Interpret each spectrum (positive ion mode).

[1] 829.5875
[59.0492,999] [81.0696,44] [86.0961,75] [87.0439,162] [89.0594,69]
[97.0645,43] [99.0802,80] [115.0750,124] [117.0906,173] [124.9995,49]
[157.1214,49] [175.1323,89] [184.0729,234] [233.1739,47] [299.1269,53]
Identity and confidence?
Small ions: 117.0906 C6H13O2+, 115.0750 C6H11O2+, 99.0802 C6H11O+, 89.0594 C4H9O2+, 87.0439 C4H7O2+, 86.0961 C5H12N+, 59.0492 C3H7O+. RT = 4.2 min

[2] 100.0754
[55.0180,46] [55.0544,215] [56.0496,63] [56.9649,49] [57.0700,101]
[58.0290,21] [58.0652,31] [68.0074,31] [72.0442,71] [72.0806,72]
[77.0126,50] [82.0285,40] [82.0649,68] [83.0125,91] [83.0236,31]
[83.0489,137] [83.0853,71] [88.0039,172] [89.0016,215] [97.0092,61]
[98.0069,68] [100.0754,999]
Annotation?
The ion is C5H10NO+. RT = 6.8 min

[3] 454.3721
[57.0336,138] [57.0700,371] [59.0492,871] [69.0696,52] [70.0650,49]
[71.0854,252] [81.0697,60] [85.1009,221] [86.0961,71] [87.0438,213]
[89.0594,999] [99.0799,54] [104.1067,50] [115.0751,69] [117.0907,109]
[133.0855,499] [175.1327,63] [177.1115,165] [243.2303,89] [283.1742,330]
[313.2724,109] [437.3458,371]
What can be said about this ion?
[M+NH4]+ of C23H48O7; a weak lead is CCCCCCCCCCCOCCOCCOCCOCCOCCOCCO or something close to it. RT = 3.0 min.
Structure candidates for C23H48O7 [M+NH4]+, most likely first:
- CCCCCCCCCCCOCCOCCOCCOCCOCCOCCO 0.20
- none of these 0.80
Fragment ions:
- 57.0336 C3H5O+
- 57.0700 C4H9+
- 59.0492 C3H7O+
- 69.0696 C5H9+
- 71.0854 C5H11+
- 81.0697 C6H9+
- 85.1009 C6H13+
- 87.0438 C4H7O2+
- 89.0594 C4H9O2+
- 99.0799 C6H11O+
- 115.0751 C6H11O2+
- 117.0907 C6H13O2+
- 133.0855 C6H13O3+
- 175.1327 C9H19O3+
- 177.1115 C8H17O4+
- 243.2303 C15H31O2+
- 283.1742 C12H27O7+
- 437.3458 C23H49O7+ (loss of NH3)

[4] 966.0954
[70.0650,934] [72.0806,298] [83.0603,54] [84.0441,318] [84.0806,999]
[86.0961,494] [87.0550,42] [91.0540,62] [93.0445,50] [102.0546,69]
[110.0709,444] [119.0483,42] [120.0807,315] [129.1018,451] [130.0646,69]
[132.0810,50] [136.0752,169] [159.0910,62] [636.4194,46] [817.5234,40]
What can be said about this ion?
Small ions: 159.0910 C10H11N2+, 136.0752 C8H10NO+, 130.0646 C9H8N+, 129.1018 C6H13N2O+, 120.0807 C8H10N+, 110.0709 C5H8N3+, 102.0546 C4H8NO2+, 93.0445 C5H5N2+, 91.0540 C7H7+, 86.0961 C5H12N+, 84.0806 C5H10N+, 84.0441 C4H6NO+, 83.0603 C4H7N2+, 72.0806 C4H10N+, 70.0650 C4H8N+. Often a marker: 136.0752 (tyrosine immonium), 120.0807 (phenylalanine immonium), 110.0709 (histidine immonium); isomers are possible. RT = 5.9 min

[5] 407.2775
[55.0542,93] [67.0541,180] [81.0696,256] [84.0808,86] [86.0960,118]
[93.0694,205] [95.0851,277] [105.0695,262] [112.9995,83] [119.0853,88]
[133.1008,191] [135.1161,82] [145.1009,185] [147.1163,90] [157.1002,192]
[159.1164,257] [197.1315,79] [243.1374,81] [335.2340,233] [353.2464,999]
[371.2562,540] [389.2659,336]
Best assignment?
Mass differences fit 2 H2O to 371.2562, 3 H2O to 353.2464. Small ions: 159.1164 C12H15+, 157.1002 C12H13+, 147.1163 C11H15+, 145.1009 C11H13+, 135.1161 C10H15+, 133.1008 C10H13+, 119.0853 C9H11+, 105.0695 C8H9+, 95.0851 C7H11+, 93.0694 C7H9+, 86.0960 C5H12N+, 84.0808 C5H10N+, 81.0696 C6H9+, 67.0541 C5H7+, 55.0542 C4H7+. RT = 5.9 min

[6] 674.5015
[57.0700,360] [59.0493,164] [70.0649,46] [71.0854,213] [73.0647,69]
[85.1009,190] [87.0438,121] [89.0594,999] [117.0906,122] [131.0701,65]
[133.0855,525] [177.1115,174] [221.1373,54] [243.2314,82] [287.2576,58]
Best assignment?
[M+NH4]+ of C33H68O12; a weak lead is CCCCCCCCCCCOCCOCCOCCOCCOCCOCCOCCOCCOCCOCCOCCO or something close to it. Likely class: Organooxygen compounds. RT = 3.0 min.
Structure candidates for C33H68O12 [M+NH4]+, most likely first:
- CCCCCCCCCCCOCCOCCOCCOCCOCCOCCOCCOCCOCCOCCOCCO 0.65
- none of these 0.35
Fragment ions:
- 57.0700 C4H9+
- 59.0493 C3H7O+
- 71.0854 C5H11+
- 73.0647 C4H9O+
- 85.1009 C6H13+
- 87.0438 C4H7O2+
- 89.0594 C4H9O2+
- 117.0906 C6H13O2+
- 131.0701 C6H11O3+
- 133.0855 C6H13O3+
- 177.1115 C8H17O4+
- 221.1373 C10H21O5+
- 243.2314 C15H31O2+
- 287.2576 C17H35O3+

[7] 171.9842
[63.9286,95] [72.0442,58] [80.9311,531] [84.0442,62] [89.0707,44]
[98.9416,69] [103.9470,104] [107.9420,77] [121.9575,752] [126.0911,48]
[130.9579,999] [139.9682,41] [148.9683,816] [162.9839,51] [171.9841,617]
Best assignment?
Likely inorganic or metal-containing ion. RT = 5.7 min

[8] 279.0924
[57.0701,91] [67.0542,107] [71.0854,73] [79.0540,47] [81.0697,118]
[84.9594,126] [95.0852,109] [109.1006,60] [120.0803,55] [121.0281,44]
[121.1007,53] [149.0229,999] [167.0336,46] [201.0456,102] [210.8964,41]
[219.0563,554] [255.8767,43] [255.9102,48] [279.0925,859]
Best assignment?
Tentative composition C18H16OP+. Much of the strong signal is not assigned to this ion. RT = 7.3 min

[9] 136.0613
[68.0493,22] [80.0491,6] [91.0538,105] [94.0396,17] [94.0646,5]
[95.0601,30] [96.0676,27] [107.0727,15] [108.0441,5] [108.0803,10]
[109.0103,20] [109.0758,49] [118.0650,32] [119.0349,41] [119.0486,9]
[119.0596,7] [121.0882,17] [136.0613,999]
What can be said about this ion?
Tentative composition C5H6N5+. This spectrum alone may not be enough to confirm it. RT = 5.6 min

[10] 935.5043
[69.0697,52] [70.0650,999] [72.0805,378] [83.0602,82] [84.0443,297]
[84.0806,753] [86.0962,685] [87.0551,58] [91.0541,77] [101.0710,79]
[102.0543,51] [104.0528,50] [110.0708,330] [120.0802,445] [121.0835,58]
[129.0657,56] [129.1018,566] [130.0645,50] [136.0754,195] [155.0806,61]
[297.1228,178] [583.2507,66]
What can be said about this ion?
Small ions: 136.0754 C8H10NO+, 130.0645 C9H8N+, 129.1018 C6H13N2O+, 129.0657 C5H9N2O2+, 120.0802 C8H10N+, 110.0708 C5H8N3+, 102.0543 C4H8NO2+, 101.0710 C4H9N2O+, 91.0541 C7H7+, 87.0551 C3H7N2O+, 86.0962 C5H12N+, 84.0806 C5H10N+, 84.0443 C4H6NO+, 83.0602 C4H7N2+, 72.0805 C4H10N+, 70.0650 C4H8N+, 69.0697 C5H9+. Often a marker: 136.0754 (tyrosine immonium), 120.0802 (phenylalanine immonium), 110.0708 (histidine immonium); isomers are possible. RT = 5.7 min

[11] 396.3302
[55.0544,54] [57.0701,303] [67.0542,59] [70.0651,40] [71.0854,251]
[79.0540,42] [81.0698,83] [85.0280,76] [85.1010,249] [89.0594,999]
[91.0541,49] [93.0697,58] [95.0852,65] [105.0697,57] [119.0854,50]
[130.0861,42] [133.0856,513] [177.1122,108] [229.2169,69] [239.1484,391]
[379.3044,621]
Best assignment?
[M+NH4]+ of C20H42O6; a weak lead is 2-[2-[2-[2-(2-decoxyethoxy)ethoxy]ethoxy]ethoxy]ethanol, CCCCCCCCCCOCCOCCOCCOCCOCCO or something close to it. Likely class: Organooxygen compounds. RT = 3.0 min.
Structure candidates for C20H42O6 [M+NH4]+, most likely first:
- 2-[2-[2-[2-(2-decoxyethoxy)ethoxy]ethoxy]ethoxy]ethanol, CCCCCCCCCCOCCOCCOCCOCCOCCO 0.50
- CCCCC(C)CCCCOCCOCCOCCOCCOCCO 0.06
- CCCCCCC(C)CCOCCOCCOCCOCCOCCO 0.05
- CC(C)CCCCCCCOCCOCCOCCOCCOCCO 0.04
- CCCCCC(C)CCCOCCOCCOCCOCCOCCO 0.04
- none of these 0.31
Fragment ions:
- 55.0544 C4H7+
- 57.0701 C4H9+
- 67.0542 C5H7+
- 71.0854 C5H11+
- 79.0540 C6H7+
- 81.0698 C6H9+
- 85.0280 C4H5O2+
- 85.1010 C6H13+
- 89.0594 C4H9O2+
- 91.0541 C7H7+
- 93.0697 C7H9+
- 95.0852 C7H11+
- 105.0697 C8H9+
- 119.0854 C9H11+
- 133.0856 C6H13O3+
- 177.1122 C8H17O4+
- 239.1484 C10H23O6+
- 379.3044 C20H43O6+ (loss of NH3)

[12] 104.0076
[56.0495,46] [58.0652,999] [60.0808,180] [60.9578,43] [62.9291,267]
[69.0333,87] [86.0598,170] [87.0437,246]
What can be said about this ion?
Unknown. RT = 5.8 min

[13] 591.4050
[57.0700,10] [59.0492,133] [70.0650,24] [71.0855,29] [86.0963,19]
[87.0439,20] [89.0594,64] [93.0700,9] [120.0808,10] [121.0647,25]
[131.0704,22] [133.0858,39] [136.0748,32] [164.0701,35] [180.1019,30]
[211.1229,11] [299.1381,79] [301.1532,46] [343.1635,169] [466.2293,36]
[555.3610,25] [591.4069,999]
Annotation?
Small ions: 133.0858 C6H13O3+, 131.0704 C6H11O3+, 121.0647 C8H9O+, 120.0808 C8H10N+, 93.0700 C7H9+, 89.0594 C4H9O2+, 87.0439 C4H7O2+, 86.0963 C5H12N+, 71.0855 C5H11+, 70.0650 C4H8N+, 59.0492 C3H7O+, 57.0700 C4H9+. Often a marker: 133.0858 (polyethylene glycol unit), 89.0594 (polyethylene glycol unit); isomers are possible. RT = 3.0 min

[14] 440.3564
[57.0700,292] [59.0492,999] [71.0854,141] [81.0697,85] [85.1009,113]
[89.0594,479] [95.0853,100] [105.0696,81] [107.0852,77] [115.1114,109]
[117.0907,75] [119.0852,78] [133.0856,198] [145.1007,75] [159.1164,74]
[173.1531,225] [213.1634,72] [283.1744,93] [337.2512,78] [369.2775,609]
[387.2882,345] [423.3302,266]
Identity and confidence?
C22H50NO7+; most likely C22H46O7 as [M+NH4]+. No structure assigned. Likely class: Organooxygen compounds. RT = 2.9 min.
Structure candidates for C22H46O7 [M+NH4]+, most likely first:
- CCCCOCC(C)OCC(C)OCC(C)OCC(C)OCC(C)OCC(C)O 0.20
- CCCCOC(C)COC(C)COC(C)COC(C)COC(C)COC(C)CO 0.12
- none of these 0.68
Fragment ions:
- 57.0700 C4H9+
- 59.0492 C3H7O+
- 71.0854 C5H11+
- 81.0697 C6H9+
- 85.1009 C6H13+
- 89.0594 C4H9O2+
- 95.0853 C7H11+
- 105.0696 C8H9+
- 107.0852 C8H11+
- 115.1114 C7H15O+
- 117.0907 C6H13O2+
- 119.0852 C9H11+
- 133.0856 C6H13O3+
- 145.1007 C11H13+
- 159.1164 C12H15+
- 173.1531 C10H21O2+
- 213.1634 C16H21+
- 283.1744 C12H27O7+
- 423.3302 C22H47O7+ (loss of NH3)

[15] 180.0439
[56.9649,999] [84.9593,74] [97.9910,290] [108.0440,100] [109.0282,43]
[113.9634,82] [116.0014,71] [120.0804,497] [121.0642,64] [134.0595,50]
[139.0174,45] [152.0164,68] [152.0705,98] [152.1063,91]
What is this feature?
Reads as calcium adduct ion (CaC6H10N3O+). RT = 6.0 min

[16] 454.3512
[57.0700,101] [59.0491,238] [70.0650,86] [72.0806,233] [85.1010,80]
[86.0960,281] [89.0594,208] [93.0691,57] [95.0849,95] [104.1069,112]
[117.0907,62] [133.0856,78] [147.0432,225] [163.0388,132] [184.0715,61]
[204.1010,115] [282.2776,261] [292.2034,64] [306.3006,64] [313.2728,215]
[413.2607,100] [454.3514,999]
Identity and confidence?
Tentative composition C26H48NO5+. RT = 3.3 min.
Fragment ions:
- 57.0700 C4H9+
- 59.0491 C3H7O+
- 70.0650 C4H8N+
- 72.0806 C4H10N+
- 85.1010 C6H13+
- 86.0960 C5H12N+
- 93.0691 C7H9+
- 95.0849 C7H11+
- 104.1069 C5H14NO+
- 117.0907 C6H13O2+
- 147.0432 C9H7O2+
- 163.0388 C9H7O3+
- 184.0715 C9H12O4+•
- 204.1010 C12H14NO2+
- 282.2776 C18H36NO+
- 292.2034 C18H28O3+•
- 313.2728 C19H37O3+
- 454.3514 C26H48NO5+ precursor

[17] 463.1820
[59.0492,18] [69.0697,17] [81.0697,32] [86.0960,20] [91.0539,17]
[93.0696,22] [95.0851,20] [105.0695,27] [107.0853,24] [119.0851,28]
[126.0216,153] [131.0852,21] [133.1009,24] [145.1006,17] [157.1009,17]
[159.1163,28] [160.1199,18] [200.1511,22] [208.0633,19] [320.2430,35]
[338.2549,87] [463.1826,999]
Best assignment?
[M+Na]+ of C24H28N2O6; best candidate, uncertain: Diferuloyl putrescine, COc1cc(C=CC(=O)NCCCCNC(=O)C=Cc2ccc(O)c(OC)c2)ccc1O. Another ion of the same compound would help confirm this. RT = 3.1 min.
Fragment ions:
- 59.0492 C3H7O+
- 69.0697 C5H9+
- 81.0697 C6H9+
- 86.0960 C5H12N+
- 91.0539 C7H7+
- 93.0696 C7H9+
- 95.0851 C7H11+
- 105.0695 C8H9+
- 107.0853 C8H11+
- 119.0851 C9H11+
- 131.0852 C10H11+
- 133.1009 C10H13+
- 145.1006 C11H13+
- 157.1009 C12H13+
- 159.1163 C12H15+
- 208.0633 C13H8N2O+•
- 463.1826 C24H28N2NaO6+ precursor

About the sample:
Source: Mus musculus
Instrument: Q Exactive
Material: stomach tissue
Method: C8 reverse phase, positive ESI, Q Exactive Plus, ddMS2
Title: Mice GIMap Stomach Positive
